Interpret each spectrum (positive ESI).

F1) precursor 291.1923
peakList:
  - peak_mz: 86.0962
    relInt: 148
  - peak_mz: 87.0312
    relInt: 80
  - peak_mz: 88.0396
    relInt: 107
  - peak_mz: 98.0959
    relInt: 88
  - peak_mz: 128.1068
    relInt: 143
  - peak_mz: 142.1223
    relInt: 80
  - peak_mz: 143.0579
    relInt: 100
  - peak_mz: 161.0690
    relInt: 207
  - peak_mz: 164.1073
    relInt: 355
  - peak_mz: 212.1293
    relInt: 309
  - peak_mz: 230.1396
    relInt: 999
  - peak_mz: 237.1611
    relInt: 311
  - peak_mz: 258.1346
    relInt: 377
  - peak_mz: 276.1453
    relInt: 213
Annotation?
Neutral losses: 3 H2O to 237.1611. By mass alone: 98.0959 C6H12N+, 88.0396 C3H6NO2+, 86.0962 C5H12N+. Candidate ion formulas, none certain: C13H27N2O5+ (score 0.17, explains 84%). RT 26 s.

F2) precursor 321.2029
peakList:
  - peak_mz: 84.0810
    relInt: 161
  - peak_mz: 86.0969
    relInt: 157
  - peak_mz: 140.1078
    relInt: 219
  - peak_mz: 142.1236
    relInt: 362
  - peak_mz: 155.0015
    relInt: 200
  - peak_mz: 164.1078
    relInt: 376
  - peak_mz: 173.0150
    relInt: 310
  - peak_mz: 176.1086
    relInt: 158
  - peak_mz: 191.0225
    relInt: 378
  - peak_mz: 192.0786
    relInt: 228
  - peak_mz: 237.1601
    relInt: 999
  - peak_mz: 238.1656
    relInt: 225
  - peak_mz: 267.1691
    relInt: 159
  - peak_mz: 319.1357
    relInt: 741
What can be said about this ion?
C14H29N2O6+; most likely C14H28N2O6 as [M+H]+. No structure assigned. A better scan would help confirm this. Confidence 0.91. RT 26 s.
Possible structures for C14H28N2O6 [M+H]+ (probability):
- CCC(=O)NCCCCCNCC(=O)C(O)C(O)C(O)CO (in silico): 0.18
- other: 0.82
Assigned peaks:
- 84.0810 = C5H10N+
- 86.0969 = C5H12N+
- 140.1078 = C8H14NO+
- 142.1236 = C8H16NO+
- 164.1078 = C10H14NO+
- 176.1086 = C11H14NO+
- 237.1601 = C13H21N2O2+ loss of CH8O4
- 267.1691 = C14H23N2O3+ loss of 3 H2O

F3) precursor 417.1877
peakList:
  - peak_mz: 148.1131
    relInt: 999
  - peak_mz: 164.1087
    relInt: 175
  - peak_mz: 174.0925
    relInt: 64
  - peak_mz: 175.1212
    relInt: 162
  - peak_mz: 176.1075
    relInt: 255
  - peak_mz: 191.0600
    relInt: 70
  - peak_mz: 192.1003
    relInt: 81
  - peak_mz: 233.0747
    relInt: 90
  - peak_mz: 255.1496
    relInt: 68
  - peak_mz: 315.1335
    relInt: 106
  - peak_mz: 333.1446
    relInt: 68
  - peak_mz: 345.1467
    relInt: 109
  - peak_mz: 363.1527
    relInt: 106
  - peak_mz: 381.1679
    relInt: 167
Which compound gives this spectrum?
Neutral losses: 2 H2O to 381.1679, 3 H2O to 363.1527. Candidate ion formulas, none certain: C18H29N2O9+ (score 0.19, explains 93%). RT 39 s.

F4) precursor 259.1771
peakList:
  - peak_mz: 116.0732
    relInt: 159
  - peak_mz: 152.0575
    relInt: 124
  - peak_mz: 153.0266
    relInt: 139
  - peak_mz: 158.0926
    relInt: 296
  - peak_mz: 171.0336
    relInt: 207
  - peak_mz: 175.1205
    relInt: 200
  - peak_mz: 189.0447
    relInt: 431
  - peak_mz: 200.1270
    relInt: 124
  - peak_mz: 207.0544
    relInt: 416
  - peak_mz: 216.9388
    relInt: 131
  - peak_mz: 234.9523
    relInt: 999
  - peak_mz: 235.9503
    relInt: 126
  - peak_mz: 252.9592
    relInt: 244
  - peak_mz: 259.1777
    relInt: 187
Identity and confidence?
C11H23N4O3+; most likely C11H22N4O3 as [M+H]+. No structure assigned. Some main peaks are unassigned, so the spectrum may be mixed. RT 49 s.

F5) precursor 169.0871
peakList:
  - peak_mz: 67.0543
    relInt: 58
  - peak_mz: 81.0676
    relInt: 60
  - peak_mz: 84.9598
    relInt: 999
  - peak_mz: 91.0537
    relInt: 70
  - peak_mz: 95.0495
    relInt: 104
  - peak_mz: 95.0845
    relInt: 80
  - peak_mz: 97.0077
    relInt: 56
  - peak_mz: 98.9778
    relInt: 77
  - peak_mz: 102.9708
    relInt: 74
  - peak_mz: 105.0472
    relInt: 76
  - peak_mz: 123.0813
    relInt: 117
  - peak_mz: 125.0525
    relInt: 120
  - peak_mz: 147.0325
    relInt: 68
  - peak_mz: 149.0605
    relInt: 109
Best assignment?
Ion formula probably C9H13O3+. Some main peaks are unassigned, so the spectrum may be mixed. RT 141 s.

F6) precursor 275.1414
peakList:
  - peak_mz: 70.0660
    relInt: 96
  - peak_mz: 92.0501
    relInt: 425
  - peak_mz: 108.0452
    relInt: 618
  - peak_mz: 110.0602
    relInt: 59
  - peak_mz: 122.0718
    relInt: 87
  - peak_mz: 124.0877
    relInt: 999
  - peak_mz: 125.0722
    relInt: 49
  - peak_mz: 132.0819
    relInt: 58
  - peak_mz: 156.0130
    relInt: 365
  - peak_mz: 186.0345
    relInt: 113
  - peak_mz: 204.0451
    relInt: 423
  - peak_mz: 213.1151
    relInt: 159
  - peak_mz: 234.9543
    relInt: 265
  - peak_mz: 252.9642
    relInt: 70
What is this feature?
By mass alone: 70.0660 C4H8N+. Candidate ion formulas, none certain: C15H19N2O3+ (score 0.08, explains 64%). RT 155 s.

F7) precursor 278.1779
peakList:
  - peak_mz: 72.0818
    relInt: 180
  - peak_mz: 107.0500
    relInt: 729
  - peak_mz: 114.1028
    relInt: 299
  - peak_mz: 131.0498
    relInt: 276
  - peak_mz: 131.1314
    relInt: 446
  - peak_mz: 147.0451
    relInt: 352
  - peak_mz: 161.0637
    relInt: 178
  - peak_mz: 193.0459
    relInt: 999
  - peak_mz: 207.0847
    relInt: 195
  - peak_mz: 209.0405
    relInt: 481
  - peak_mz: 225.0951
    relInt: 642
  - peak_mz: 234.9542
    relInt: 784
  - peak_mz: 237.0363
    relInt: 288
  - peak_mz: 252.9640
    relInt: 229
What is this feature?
By mass alone: 72.0818 C4H10N+. RT 170 s.

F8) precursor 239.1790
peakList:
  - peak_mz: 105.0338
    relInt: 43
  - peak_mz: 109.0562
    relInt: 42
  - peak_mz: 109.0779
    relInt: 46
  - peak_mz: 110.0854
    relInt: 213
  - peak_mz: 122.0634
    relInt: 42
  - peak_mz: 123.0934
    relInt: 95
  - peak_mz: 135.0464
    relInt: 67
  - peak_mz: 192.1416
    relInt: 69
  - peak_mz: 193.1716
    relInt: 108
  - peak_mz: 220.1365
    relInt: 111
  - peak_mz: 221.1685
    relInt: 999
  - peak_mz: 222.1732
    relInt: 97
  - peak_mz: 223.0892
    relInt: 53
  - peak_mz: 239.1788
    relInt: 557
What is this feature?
Neutral losses: H2O to 221.1685, CH2O2 to 193.1716. By mass alone: 123.0934 C7H11N2+. RT 175 s.

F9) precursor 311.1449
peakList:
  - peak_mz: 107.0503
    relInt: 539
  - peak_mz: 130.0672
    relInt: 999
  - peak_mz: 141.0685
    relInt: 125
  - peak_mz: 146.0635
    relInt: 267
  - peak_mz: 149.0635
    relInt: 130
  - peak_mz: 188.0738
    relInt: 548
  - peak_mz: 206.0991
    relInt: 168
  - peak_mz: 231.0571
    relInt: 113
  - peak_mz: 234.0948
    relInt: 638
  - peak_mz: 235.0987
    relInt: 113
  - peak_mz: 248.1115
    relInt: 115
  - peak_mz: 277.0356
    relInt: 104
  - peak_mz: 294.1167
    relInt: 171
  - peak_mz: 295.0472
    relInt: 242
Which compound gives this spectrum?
Neutral losses: NH3 to 294.1167. Candidate ion formulas, none certain: C15H23N2O3S+ (score 0.23, explains 80%). RT 176 s.

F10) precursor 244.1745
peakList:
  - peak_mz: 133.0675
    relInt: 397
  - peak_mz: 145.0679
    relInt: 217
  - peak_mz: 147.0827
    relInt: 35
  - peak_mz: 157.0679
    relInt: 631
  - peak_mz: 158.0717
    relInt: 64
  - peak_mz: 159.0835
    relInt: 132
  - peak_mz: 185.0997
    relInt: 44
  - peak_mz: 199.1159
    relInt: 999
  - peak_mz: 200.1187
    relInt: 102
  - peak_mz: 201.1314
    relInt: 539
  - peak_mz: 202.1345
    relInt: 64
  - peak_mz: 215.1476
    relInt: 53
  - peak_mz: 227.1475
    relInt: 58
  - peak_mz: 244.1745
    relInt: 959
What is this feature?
Neutral losses: C2H7N to 199.1159. Candidate ion formulas, none certain: C13H26NOS+ (score 0.73, explains 81%). If right, neutral C13H25NOS, [M+H]+. If C13H26NOS+: assigned ions: 227.1475 C13H23OS+, 215.1476 C12H23OS+, 201.1314 C11H21OS+, 199.1159 C11H19OS+, 185.0997 C10H17OS+, 159.0835 C8H15OS+, 157.0679 C8H13OS+, 145.0679 C7H13OS+, 133.0675 C6H13OS+. RT 181 s.

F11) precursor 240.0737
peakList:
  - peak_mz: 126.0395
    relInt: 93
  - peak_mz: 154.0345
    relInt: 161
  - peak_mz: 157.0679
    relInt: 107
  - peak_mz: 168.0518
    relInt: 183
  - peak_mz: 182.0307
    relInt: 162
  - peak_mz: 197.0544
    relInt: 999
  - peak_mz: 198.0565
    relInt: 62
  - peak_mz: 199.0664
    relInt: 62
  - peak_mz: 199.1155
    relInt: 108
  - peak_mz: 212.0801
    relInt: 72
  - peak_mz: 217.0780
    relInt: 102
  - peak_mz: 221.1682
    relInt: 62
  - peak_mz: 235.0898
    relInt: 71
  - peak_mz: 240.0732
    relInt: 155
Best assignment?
Not annotated. RT 181 s.

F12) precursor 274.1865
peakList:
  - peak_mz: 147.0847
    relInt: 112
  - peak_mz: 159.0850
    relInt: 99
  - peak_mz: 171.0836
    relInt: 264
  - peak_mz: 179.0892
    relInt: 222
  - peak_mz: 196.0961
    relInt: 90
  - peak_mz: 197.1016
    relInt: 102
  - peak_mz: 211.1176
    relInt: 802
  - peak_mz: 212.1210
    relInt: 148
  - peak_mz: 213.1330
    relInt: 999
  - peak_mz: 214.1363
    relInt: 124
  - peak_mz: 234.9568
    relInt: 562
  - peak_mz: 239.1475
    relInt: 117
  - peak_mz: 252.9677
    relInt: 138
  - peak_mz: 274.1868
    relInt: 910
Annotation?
Neutral losses: H2O + NH3 to 239.1475. RT 188 s.

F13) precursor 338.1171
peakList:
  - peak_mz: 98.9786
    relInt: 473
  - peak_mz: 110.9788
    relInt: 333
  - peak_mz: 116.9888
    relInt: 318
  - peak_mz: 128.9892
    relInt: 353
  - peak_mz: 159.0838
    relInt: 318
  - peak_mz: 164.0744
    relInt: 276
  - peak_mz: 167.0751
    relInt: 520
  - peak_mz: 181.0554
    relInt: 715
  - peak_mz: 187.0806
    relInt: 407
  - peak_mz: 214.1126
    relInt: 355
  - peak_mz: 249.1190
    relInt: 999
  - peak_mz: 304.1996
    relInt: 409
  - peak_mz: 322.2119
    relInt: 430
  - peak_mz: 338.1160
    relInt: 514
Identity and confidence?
Candidate ion formulas, none certain: C15H20N3O4S+ (score 0.30, explains 77%). RT 195 s.

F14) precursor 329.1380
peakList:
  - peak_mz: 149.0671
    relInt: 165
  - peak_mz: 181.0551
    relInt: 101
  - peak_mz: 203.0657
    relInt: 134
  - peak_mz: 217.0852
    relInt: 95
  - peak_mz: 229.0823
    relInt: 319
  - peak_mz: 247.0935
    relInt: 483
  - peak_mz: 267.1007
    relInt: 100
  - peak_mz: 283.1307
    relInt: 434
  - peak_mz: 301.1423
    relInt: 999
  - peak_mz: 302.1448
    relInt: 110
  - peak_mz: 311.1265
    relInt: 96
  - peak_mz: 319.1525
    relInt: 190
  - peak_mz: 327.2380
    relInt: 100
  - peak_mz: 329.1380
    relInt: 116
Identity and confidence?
Ion formula probably C19H21O5+. A better scan would help confirm this. RT 200 s.

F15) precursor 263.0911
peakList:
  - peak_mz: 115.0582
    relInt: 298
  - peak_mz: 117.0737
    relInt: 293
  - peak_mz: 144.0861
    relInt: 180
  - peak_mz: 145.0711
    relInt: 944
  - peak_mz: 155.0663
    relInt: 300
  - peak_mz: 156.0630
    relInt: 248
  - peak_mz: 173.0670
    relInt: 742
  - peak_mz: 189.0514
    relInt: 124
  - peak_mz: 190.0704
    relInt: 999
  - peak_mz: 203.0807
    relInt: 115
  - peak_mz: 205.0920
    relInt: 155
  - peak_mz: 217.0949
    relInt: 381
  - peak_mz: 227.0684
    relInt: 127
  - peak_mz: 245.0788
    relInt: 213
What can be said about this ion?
Neutral losses: H2O to 245.0788, 2 H2O to 227.0684. RT 210 s.

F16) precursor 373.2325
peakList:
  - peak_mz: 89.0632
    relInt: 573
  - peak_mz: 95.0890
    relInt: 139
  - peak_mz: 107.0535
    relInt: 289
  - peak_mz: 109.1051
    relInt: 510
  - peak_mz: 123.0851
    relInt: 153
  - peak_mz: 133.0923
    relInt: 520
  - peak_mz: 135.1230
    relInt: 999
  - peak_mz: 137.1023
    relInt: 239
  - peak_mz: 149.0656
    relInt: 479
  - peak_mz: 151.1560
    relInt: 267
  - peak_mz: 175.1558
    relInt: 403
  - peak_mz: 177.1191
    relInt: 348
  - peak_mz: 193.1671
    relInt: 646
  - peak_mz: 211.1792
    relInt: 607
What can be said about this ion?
Neutral losses: C6H10O5 to 211.1792, C6H12O6 to 193.1671. RT 214 s.

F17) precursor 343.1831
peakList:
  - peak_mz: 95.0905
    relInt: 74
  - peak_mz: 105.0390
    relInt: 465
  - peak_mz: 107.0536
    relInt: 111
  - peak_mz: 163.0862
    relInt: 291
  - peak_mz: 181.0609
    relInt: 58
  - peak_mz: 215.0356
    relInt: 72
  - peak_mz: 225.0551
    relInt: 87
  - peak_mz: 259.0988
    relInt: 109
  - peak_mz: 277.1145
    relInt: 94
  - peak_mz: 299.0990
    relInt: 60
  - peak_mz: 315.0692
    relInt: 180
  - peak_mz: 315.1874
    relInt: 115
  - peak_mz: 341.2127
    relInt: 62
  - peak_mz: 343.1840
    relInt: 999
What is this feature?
Neutral losses: CO to 315.1874. RT 235 s.

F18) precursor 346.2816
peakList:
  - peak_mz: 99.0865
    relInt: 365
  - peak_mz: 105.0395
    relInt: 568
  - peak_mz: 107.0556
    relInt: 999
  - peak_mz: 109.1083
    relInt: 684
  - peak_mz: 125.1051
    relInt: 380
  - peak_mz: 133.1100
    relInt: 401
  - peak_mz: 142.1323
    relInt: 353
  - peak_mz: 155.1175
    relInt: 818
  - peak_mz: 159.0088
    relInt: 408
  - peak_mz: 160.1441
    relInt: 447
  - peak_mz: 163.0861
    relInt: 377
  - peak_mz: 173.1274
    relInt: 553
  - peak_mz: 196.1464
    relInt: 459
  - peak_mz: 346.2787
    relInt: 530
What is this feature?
By mass alone: 160.1441 C7H18N3O+, 142.1323 C7H16N3+. RT 242 s.

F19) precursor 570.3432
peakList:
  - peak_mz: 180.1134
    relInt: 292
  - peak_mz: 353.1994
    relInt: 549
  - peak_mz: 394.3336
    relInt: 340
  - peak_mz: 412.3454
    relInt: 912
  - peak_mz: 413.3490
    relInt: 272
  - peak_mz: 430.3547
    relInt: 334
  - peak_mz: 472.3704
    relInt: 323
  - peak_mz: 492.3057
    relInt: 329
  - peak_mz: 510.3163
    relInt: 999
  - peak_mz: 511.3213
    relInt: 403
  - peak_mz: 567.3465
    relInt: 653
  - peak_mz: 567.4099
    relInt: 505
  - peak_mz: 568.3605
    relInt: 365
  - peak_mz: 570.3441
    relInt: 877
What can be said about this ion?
Neutral losses: H3PO4 to 472.3704. RT 253 s.

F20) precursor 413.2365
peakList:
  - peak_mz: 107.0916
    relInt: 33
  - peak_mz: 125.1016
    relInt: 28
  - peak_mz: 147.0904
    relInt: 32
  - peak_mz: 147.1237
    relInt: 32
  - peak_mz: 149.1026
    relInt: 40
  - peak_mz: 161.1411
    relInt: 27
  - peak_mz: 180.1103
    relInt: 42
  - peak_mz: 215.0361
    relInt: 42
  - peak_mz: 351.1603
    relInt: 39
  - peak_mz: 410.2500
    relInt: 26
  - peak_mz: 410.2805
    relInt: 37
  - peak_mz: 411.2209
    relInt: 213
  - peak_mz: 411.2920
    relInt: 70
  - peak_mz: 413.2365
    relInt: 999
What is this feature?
By mass alone: 161.1411 C6H17N4O+, 147.1237 C5H15N4O+. RT 264 s.

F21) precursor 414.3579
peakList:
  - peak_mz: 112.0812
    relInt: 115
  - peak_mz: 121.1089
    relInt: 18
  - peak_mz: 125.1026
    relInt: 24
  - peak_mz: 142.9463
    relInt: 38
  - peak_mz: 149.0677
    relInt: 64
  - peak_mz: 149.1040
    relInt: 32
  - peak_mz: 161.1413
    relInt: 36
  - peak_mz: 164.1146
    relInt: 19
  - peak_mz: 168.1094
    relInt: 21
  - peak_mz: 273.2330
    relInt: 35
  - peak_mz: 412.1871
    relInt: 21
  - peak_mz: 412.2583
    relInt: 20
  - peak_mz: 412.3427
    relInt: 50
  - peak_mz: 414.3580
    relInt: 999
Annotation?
By mass alone: 161.1413 C6H17N4O+. RT 268 s.

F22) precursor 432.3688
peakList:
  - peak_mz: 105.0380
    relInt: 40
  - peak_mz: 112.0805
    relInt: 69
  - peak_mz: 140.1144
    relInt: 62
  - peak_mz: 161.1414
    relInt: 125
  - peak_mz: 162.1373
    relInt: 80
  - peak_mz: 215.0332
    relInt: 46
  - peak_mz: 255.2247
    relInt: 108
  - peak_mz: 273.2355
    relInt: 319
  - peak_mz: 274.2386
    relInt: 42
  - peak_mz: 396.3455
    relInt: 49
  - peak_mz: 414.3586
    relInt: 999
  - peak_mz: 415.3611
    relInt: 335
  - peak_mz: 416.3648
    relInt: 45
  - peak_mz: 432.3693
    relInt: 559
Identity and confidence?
Neutral losses: H2O to 414.3586. By mass alone: 161.1414 C6H17N4O+. Candidate ion formulas, none certain: C20H46N7O3+ (score 0.10, explains 76%). RT 269 s.

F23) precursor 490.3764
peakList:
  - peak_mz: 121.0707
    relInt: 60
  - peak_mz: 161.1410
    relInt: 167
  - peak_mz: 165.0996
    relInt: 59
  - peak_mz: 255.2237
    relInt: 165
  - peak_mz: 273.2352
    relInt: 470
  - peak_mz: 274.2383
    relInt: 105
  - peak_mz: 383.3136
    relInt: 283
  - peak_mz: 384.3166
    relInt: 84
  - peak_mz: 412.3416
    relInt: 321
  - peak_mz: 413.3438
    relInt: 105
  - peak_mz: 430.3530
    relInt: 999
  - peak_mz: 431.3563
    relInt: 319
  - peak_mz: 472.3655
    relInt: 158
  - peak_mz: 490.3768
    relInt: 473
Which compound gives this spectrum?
Neutral losses: H2O to 472.3655, C2H4O2 to 430.3530. By mass alone: 161.1410 C6H17N4O+. Candidate ion formulas, none certain: C27H48N5O3+ (score 0.25, explains 95%). RT 275 s.

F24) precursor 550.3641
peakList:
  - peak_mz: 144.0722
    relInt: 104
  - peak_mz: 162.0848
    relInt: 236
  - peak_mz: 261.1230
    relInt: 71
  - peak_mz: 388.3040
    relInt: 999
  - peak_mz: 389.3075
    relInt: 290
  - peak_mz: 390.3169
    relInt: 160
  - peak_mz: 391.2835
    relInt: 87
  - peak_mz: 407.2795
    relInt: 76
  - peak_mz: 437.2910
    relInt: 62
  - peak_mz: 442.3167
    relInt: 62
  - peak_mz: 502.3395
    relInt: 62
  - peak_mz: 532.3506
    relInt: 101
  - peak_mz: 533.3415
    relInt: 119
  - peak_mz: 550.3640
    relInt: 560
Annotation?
Neutral losses: NH3 to 533.3415, H2O to 532.3506. RT 276 s.

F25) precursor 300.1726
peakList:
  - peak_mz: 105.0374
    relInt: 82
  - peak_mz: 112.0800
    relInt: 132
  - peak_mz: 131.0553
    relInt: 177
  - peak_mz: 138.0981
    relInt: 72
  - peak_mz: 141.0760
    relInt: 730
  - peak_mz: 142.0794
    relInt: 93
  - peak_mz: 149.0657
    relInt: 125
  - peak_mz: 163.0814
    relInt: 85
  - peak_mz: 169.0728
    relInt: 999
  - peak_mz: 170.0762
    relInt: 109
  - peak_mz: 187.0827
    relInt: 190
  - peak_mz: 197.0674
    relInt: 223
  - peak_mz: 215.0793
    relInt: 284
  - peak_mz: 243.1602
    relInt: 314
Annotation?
Ion formula probably C20H23NNa+. Another ion of the same compound would help confirm this. Some main peaks are unassigned, so the spectrum may be mixed. RT 285 s.

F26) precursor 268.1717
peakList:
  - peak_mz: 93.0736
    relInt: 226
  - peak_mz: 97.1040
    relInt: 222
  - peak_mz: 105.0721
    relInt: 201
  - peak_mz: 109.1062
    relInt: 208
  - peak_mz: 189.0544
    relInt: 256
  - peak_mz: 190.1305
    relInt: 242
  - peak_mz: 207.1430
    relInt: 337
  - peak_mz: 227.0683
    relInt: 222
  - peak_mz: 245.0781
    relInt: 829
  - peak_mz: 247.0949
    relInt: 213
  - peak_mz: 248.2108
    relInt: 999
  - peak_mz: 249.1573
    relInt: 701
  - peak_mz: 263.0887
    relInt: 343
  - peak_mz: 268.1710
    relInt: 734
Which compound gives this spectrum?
Unassigned. RT 286 s.

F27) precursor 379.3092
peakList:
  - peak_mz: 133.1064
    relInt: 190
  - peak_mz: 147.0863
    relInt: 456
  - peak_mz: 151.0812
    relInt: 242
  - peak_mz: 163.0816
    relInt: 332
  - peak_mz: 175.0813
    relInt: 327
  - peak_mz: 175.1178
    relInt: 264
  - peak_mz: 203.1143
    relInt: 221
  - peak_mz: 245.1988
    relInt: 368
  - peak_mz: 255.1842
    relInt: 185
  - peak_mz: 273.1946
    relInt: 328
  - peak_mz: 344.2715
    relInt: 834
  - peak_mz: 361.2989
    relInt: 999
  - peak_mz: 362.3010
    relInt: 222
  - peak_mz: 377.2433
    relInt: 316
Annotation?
Neutral losses: H2O to 361.2989, H2O + NH3 to 344.2715. RT 291 s.

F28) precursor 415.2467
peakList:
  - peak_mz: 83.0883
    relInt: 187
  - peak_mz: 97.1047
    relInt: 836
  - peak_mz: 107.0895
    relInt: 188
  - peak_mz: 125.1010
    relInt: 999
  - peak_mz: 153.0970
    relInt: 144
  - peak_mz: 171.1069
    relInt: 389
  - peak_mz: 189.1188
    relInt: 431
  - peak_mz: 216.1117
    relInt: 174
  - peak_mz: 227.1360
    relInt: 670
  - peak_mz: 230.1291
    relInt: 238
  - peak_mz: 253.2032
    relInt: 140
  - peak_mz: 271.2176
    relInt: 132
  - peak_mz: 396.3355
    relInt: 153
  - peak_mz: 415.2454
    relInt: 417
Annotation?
Unassigned. RT 292 s.

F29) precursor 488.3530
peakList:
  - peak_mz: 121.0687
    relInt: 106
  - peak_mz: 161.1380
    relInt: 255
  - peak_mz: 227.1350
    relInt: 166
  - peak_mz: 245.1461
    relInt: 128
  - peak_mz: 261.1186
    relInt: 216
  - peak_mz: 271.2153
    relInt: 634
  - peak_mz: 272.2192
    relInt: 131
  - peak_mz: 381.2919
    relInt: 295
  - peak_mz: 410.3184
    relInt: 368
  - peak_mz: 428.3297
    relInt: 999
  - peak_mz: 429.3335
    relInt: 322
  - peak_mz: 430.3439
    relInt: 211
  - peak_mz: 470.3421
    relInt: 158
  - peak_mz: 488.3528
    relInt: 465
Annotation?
Neutral losses: H2O to 470.3421, C2H4O2 to 428.3297. RT 293 s.

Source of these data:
Organism or sample type: Homo sapiens
Acquired on: impact
Sample: clinical group: healthy; material: feces; method: C18 reverse phase, positive ESI, Bruker Maxis Impact; extract: methanol-water (1:1)
Dataset: SEED Grants - - Fecal
Keywords: GNPS, SEED Grants, Metabolomics, Fecal
Accession: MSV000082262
